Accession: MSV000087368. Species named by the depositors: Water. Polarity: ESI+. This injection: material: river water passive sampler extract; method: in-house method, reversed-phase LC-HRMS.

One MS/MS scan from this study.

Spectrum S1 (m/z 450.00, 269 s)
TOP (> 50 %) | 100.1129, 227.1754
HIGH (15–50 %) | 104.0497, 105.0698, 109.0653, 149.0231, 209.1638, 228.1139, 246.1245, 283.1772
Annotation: Fragments with one fitting formula: 109.0653 C7H9O+, 105.0698 C8H9+, 104.0497 C7H6N+.
